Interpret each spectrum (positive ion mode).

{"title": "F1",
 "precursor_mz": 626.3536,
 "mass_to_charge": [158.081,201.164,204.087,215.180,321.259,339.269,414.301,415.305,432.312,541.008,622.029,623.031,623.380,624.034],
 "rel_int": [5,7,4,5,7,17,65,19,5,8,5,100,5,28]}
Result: Likely formula C32H51NO11 ([M+H]+, ion C32H52NO11+). Much of the strong signal is not assigned to this ion. RT = 4.9 min

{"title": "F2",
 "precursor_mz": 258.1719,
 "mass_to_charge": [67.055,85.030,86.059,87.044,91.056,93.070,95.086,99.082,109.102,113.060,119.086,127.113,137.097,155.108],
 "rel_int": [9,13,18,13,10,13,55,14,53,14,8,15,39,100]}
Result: Likely formula C13H23NO4 ([M+H]+, ion C13H24NO4+). RT = 4.0 min.
Peak assignments: 155.108 C9H15O2+ | 137.097 C9H13O+ | 127.113 C8H15O+ | 119.086 C9H11+ | 113.060 C6H9O2+ | 109.102 C8H13+ | 99.082 C6H11O+ | 95.086 C7H11+ | 93.070 C7H9+ | 91.056 C7H7+ | 87.044 C4H7O2+ | 86.059 C4H8NO+ | 85.030 C4H5O2+ | 67.055 C5H7+

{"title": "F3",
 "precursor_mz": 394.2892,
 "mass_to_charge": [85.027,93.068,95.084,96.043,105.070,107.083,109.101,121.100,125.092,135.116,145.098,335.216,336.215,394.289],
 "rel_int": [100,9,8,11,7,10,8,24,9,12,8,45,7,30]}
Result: Mass differences fit C3H9N to 335.216. No formula scored well. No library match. RT = 6.4 min

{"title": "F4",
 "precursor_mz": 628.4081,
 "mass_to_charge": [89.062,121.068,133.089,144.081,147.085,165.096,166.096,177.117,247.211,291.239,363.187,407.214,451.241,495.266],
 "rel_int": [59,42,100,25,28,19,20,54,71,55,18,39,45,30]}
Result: By mass alone: 89.062 C4H9O2+. Possible markers: 89.062 (polyethylene glycol unit). No formula scored well. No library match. RT = 7.0 min

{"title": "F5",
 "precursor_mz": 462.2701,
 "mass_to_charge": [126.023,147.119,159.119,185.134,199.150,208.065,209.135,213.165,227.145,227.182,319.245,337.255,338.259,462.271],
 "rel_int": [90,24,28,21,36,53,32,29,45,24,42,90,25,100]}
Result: Ion formula probably C26H40NO4S+. RT = 4.3 min.
Peak assignments: 462.271 C26H40NO4S+ precursor | 227.145 C16H19O+ | 213.165 C16H21+ | 208.065 C7H14NO4S+ | 199.150 C15H19+ | 185.134 C14H17+ | 147.119 C11H15+ | 126.023 C2H8NO3S+

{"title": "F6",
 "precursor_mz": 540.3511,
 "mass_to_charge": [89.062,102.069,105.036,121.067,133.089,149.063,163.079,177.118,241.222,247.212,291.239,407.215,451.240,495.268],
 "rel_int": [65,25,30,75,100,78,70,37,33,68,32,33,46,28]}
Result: By mass alone: 89.062 C4H9O2+. Possible markers: 89.062 (polyethylene glycol unit). No formula scored well. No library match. RT = 7.1 min

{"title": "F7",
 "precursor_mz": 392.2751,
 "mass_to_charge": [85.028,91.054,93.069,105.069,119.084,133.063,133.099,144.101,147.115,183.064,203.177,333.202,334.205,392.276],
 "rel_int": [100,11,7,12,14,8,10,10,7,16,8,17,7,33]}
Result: Ion formula probably C21H39NNaO4+. Another ion of the same compound would help confirm this. RT = 6.1 min.
Peak assignments: 392.276 C21H39NNaO4+ precursor | 333.202 C18H30NaO4+ (C3H9N lost) | 183.064 C7H12NaO4+ | 144.101 C7H14NO2+ | 133.063 C7H10NaO+

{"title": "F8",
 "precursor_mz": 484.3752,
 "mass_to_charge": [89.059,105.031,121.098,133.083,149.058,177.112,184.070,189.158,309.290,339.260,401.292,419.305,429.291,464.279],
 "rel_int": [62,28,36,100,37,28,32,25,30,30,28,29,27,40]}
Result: By mass alone: 89.059 C4H9O2+. Possible markers: 89.059 (polyethylene glycol unit). No formula scored well. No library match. RT = 6.4 min

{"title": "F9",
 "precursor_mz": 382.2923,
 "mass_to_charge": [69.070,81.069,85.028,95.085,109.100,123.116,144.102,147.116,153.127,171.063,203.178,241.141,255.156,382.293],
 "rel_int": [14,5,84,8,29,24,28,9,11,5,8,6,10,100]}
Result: By mass alone: 69.070 C5H9+. No formula scored well. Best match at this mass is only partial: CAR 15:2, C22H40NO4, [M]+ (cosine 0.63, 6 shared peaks). RT = 5.8 min

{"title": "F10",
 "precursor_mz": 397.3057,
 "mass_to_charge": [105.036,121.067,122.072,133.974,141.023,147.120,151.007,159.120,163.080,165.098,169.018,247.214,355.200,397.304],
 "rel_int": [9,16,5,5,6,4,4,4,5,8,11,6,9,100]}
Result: No formula scored well. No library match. RT = 7.2 min

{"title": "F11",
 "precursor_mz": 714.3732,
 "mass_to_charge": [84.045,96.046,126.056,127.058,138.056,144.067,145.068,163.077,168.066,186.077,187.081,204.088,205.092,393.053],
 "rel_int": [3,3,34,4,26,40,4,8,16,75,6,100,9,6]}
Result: Likely formula C35H55NO14 ([M+H]+, ion C35H56NO14+). RT = 4.6 min.
Peak assignments: 204.088 C8H14NO5+ | 186.077 C8H12NO4+ | 168.066 C8H10NO3+ | 163.077 C10H11O2+ | 144.067 C6H10NO3+ | 138.056 C7H8NO2+ | 126.056 C6H8NO2+

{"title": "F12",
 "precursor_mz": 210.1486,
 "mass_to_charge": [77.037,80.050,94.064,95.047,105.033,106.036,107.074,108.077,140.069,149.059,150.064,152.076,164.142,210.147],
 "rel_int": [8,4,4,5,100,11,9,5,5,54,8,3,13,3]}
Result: Ion formula probably C12H20NO2+. A better scan would help confirm this. RT = 5.7 min.
Peak assignments: 105.033 C7H5O+ | 77.037 C6H5+

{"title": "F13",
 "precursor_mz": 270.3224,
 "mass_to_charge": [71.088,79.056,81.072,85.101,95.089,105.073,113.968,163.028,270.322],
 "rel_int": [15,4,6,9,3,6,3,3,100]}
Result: No formula scored well. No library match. RT = 7.8 min

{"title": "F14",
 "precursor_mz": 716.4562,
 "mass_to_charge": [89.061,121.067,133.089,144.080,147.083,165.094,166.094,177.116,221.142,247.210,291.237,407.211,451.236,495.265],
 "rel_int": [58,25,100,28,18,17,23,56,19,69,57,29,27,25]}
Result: By mass alone: 89.061 C4H9O2+. Possible markers: 89.061 (polyethylene glycol unit). No formula scored well. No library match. RT = 7.0 min

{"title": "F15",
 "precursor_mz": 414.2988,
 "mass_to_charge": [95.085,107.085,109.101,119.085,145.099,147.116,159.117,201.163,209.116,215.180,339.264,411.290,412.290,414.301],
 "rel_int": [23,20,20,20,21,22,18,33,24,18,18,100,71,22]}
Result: Composition C26H40NO3+; not identified further. Likely class: Steroids and steroid derivatives. A better scan would help confirm this. RT = 5.4 min.
Peak assignments: 414.301 C26H40NO3+ precursor | 215.180 C16H23+ | 201.163 C15H21+ | 159.117 C12H15+ | 147.116 C11H15+ | 119.085 C9H11+ | 109.101 C8H13+ | 107.085 C8H11+ | 95.085 C7H11+

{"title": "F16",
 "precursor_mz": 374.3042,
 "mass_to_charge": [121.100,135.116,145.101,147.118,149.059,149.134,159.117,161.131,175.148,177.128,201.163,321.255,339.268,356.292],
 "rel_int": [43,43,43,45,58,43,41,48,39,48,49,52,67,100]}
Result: Likely formula C24H41NO3 ([M+H-H2O]+, ion C24H40NO2+). Likely class: Steroids and steroid derivatives. A better scan would help confirm this. RT = 5.4 min.
Peak assignments: 339.268 C24H35O+ (H2O + NH3 lost) | 177.128 C12H17O+ | 175.148 C13H19+ | 159.117 C12H15+ | 149.134 C11H17+ | 149.059 C9H9O2+ | 147.118 C11H15+ | 145.101 C11H13+ | 135.116 C10H15+ | 121.100 C9H13+
Candidates, with the chance of each: CC(CCC(N)=O)C1CCC2C3CC=C4CC(O)CCC4(C)C3CCC12C as [M+H]+, p=0.18 | CC(CCC(N)=O)C1CCC2C3CC(O)C4CC(O)CCC4(C)C3CCC12C as [M+H-H2O]+ (in silico), p=0.10 | not listed, p=0.72

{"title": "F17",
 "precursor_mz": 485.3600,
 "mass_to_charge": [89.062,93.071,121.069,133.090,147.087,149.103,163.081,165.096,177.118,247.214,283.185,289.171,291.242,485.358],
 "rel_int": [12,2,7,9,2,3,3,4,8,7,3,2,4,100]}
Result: By mass alone: 93.071 C7H9+, 89.062 C4H9O2+. Possible markers: 89.062 (polyethylene glycol unit). No formula scored well. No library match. RT = 7.2 min

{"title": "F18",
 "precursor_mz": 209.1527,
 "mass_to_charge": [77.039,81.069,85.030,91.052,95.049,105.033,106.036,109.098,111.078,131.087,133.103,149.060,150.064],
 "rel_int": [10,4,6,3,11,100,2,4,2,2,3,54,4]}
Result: Ion formula probably C13H21O2+. A better scan would help confirm this. RT = 5.7 min.
Peak assignments: 105.033 C7H5O+ | 95.049 C6H7O+ | 85.030 C4H5O2+ | 81.069 C6H9+ | 77.039 C6H5+

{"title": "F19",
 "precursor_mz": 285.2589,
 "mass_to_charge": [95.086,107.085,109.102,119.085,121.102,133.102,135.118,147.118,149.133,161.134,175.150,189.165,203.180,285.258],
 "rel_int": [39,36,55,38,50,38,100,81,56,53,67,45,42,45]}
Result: [M+H-2H2O]+ of C21H36O2; best candidate, uncertain: pregnanediol, CC(O)C1CCC2C3CCC4CC(O)CCC4(C)C3CCC12C. RT = 4.9 min.
Peak assignments: 285.258 C21H33+ precursor | 203.180 C15H23+ (C6H10 lost) | 189.165 C14H21+ (C7H12 lost) | 175.150 C13H19+ | 161.134 C12H17+ | 149.133 C11H17+ | 147.118 C11H15+ | 135.118 C10H15+ | 133.102 C10H13+ | 121.102 C9H13+ | 119.085 C9H11+ | 109.102 C8H13+ | 107.085 C8H11+ | 95.086 C7H11+
Candidates for C21H36O2 [M+H-2H2O]+, with the chance of each: pregnanediol, CC(O)C1CCC2C3CCC4CC(O)CCC4(C)C3CCC12C, p=0.52 | not listed, p=0.48

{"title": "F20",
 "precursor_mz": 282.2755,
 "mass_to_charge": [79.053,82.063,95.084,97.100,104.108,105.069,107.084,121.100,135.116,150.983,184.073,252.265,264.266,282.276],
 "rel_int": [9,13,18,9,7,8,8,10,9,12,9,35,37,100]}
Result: Mass differences fit H2O to 264.266, CH2O to 252.265. By mass alone: 104.108 C5H14NO+. Possible markers: 104.108 (choline). No formula scored well. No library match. RT = 6.3 min

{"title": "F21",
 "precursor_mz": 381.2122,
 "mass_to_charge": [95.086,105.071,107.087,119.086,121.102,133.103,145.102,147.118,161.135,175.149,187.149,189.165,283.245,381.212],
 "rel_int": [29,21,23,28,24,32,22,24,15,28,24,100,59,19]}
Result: Ion formula probably C21H33O4S+. Likely class: Steroids and steroid derivatives. RT = 4.3 min.
Peak assignments: 381.212 C21H33O4S+ precursor | 283.245 C21H31+ (H2O4S lost) | 189.165 C14H21+ | 187.149 C14H19+ | 175.149 C13H19+ | 161.135 C12H17+ | 147.118 C11H15+ | 145.102 C11H13+ | 133.103 C10H13+ | 121.102 C9H13+ | 119.086 C9H11+ | 107.087 C8H11+ | 105.071 C8H9+ | 95.086 C7H11+

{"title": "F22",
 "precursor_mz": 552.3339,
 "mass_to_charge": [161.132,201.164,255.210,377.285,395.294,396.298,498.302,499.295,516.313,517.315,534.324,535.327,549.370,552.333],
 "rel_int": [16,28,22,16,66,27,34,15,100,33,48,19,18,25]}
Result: Ion formula probably C30H50NO6S+. A better scan would help confirm this. RT = 5.2 min.
Peak assignments: 552.333 C30H50NO6S+ precursor | 534.324 C30H48NO5S+ (H2O lost) | 516.313 C30H46NO4S+ (2 H2O lost) | 499.295 C30H43O4S+ (2 H2O + NH3 lost) | 498.302 C30H44NO3S+ (3 H2O lost) | 395.294 C27H39O2+ | 377.285 C27H37O+ | 255.210 C19H27+ | 201.164 C15H21+ | 161.132 C12H17+

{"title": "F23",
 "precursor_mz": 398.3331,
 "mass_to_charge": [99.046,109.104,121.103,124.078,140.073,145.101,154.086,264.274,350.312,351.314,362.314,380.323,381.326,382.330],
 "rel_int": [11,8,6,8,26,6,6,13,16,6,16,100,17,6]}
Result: Composition C23H44NO4+; not identified further. RT = 8.4 min

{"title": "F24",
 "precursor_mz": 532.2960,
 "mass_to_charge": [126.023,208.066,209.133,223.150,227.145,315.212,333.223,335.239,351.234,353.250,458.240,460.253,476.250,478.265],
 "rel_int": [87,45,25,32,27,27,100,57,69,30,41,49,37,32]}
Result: Ion formula probably C26H46NO8S+. RT = 3.9 min.
Peak assignments: 478.265 C26H40NO5S+ (3 H2O lost) | 460.253 C26H38NO4S+ (H8O4 lost) | 227.145 C16H19O+ | 223.150 C17H19+ | 209.133 C16H17+ | 208.066 C7H14NO4S+ | 126.023 C2H8NO3S+

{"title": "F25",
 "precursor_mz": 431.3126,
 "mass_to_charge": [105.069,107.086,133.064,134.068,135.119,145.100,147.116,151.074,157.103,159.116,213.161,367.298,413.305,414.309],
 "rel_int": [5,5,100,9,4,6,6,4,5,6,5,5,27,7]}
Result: Ion formula probably C27H43O4+. A better scan would help confirm this. RT = 5.5 min.
Peak assignments: 413.305 C27H41O3+ (H2O lost) | 367.298 C26H39O+ (CH2O2 + H2O lost) | 157.103 C12H13+ | 147.116 C11H15+ | 133.064 C9H9O+ | 107.086 C8H11+

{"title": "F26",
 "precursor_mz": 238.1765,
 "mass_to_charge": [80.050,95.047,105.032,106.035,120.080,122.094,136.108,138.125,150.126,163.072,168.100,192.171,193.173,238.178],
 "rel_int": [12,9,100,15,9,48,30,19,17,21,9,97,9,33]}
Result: Mass differences fit CH2O2 to 192.171. Candidate ion formulas, none certain: C9H24N3O4+ 0.43. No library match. RT = 6.4 min

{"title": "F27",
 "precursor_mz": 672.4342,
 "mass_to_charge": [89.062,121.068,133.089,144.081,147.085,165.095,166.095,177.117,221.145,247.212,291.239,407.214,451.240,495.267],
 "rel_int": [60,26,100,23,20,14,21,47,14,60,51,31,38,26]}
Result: No formula scored well. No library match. RT = 7.0 min

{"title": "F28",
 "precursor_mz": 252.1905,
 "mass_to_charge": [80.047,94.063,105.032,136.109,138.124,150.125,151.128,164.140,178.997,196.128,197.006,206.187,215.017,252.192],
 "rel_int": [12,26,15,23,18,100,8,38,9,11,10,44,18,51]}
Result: Mass differences fit CH2O2 to 206.187, C4H8 to 196.128. No formula scored well. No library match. RT = 6.7 min

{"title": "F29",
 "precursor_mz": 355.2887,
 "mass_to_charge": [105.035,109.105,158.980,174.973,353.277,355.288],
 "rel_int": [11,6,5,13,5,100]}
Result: Ion formula probably C21H39O4+. A better scan would help confirm this. RT = 8.2 min

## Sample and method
Sample origin: Homo sapiens
Mass spectrometer: maXis
Preparation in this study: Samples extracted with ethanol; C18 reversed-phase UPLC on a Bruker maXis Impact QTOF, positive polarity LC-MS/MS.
Material: feces
Clinical group: healthy late preterm infant
Method: C18 RP-UPLC maXis Impact positive mode
Accession: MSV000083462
